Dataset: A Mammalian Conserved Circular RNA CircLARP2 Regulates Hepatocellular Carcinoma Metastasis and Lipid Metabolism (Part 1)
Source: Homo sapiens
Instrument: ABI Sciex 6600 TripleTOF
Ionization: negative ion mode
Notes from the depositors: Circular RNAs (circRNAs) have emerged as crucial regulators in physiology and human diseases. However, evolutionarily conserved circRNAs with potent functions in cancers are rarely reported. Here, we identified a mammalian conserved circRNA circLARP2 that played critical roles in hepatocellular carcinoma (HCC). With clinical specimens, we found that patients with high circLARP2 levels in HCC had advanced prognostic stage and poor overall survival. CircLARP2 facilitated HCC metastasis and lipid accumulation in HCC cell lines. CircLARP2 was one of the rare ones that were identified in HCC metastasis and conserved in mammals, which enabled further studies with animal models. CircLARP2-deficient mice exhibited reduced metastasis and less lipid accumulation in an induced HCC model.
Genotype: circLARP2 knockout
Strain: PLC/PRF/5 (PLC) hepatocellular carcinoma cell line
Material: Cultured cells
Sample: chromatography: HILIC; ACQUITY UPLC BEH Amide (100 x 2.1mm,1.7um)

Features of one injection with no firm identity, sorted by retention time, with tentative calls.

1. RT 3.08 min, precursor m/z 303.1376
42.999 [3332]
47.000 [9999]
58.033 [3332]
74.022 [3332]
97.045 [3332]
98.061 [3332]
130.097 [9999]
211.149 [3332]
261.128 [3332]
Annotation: Ion formula C13H23N2O4S-; adduct and structure open. This scan alone may not settle the call. The spectrum may be mixed.

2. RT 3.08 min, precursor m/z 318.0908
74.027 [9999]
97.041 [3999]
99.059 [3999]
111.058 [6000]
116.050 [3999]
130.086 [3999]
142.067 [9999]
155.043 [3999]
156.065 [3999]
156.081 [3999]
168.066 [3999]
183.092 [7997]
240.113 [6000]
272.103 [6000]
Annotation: Low-mass fragments fit 142.067 C10H8N-, 97.041 C4H5N2O-. No formula scored well. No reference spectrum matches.

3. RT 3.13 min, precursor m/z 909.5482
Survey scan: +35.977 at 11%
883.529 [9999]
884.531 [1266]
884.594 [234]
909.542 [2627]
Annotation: Ion formula probably C49H82O13P-. This scan alone may not settle the call.
Annotated peaks: 883.529 C47H80O13P-; 909.542 C49H82O13P- precursor

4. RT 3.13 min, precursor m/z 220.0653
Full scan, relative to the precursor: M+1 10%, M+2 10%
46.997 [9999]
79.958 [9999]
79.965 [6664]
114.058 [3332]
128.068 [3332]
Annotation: [M-H]- of C8H15NO4S; best candidate, uncertain: N-lactoyl-Methionine, CSCCC(NC(=O)C(C)O)C(=O)O. This scan alone may not settle the call.
Structure candidates for C8H15NO4S [M-H]-, most likely first: N-lactoyl-Methionine, CSCCC(NC(=O)C(C)O)C(=O)O: 0.61; something else: 0.39
Annotated peaks: 46.997 CH3S-

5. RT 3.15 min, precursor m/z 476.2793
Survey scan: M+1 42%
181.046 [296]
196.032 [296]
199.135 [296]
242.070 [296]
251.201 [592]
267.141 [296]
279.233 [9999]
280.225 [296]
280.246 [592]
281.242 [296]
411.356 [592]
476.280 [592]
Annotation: A weak lead: LPE 18:2, C23H44NO7P, [M-H]-.
Annotated peaks: 251.201 C16H27O2-; 279.233 C18H31O2-; 476.280 C23H43NO7P- precursor

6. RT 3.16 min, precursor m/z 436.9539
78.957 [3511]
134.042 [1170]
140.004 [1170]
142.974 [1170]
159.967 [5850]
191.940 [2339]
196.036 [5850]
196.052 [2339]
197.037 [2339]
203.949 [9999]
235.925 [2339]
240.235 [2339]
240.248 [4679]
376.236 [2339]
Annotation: Reads as inorganic or metal-containing ion. This scan alone may not settle the call.

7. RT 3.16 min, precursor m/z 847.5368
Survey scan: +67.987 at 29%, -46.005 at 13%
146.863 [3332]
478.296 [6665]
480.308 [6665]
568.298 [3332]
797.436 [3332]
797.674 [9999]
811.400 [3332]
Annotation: Ion formula probably C44H80O13P-. This scan alone may not settle the call.

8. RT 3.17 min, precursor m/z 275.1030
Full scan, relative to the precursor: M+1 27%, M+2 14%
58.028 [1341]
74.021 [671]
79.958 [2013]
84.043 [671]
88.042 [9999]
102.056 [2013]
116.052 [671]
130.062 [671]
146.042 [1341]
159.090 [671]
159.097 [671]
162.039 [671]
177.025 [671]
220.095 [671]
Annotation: Ion formula probably C14H15N2O4-.
Structure candidates for C14H16N2O4 [M-H]-, most likely first: 3-(1H-indol-3-yl)-2-[(2-methoxyacetyl)amino]propanoic acid, COCC(=O)NC(Cc1c[nH]c2ccccc12)C(=O)O: 0.34; something else: 0.66
Annotated peaks: 88.042 C3H6NO2-; 102.056 C4H8NO2-; 116.052 C8H6N-

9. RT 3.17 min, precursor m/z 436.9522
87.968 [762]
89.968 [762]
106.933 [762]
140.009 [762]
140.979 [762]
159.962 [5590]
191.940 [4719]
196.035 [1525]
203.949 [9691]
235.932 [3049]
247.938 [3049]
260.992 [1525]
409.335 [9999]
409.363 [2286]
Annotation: Reads as inorganic or metal-containing ion. The spectrum may be mixed.

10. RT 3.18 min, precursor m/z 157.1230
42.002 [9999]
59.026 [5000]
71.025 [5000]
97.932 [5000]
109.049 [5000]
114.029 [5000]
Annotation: Ion C9H17O2-, likely [M-H]- of C9H18O2; structure open. Much of the strong signal is not assigned to this ion. The spectrum may be mixed.

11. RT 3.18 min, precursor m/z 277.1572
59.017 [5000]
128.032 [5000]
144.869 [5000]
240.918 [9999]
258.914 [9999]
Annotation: Ion formula C15H21N2O3-; adduct and structure open. This scan alone may not settle the call. Much of the strong signal is not assigned to this ion. The spectrum may be mixed.

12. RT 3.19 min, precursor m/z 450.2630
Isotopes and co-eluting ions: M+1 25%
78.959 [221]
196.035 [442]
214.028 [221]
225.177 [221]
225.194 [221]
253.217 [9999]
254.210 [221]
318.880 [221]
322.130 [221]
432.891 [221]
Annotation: A weak lead: LPE 16:1, C21H42NO7P, [M-H]-.
Annotated peaks: 253.217 C16H29O2-

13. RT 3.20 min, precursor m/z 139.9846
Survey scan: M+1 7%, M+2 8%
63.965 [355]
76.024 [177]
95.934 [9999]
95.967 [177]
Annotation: Ion C2H6NO2S2-, likely [M-H]- of C2H7NO2S2; structure open. This scan alone may not settle the call.
Structure candidates for C2H7NO2S2 [M-H]-, most likely first: [hydroxysulfonothioyl(methyl)amino]methane, CN(C)S(=O)(O)=S: 0.46; Thiotaurine, NCCS(=O)(O)=S: 0.11; (hydroxysulfonothioylamino)ethane, CCNS(=O)(O)=S: 0.04; something else: 0.39

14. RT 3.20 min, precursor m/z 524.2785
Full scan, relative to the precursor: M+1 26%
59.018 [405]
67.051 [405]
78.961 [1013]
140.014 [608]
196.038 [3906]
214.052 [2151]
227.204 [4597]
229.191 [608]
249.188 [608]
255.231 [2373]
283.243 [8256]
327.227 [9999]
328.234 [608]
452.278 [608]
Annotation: A weak lead: LPE 22:6, C27H44NO7P, [M-H]-. This scan alone may not settle the call.
Annotated peaks: 214.052 C12H8NO3-; 249.188 C16H25O2-; 255.231 C16H31O2-; 283.243 C21H31-

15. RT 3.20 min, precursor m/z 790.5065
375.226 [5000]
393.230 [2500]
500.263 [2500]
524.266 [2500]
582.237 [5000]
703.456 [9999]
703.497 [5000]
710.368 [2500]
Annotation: Ion formula C44H73NO9P-; adduct and structure open. This scan alone may not settle the call. The spectrum may be mixed.
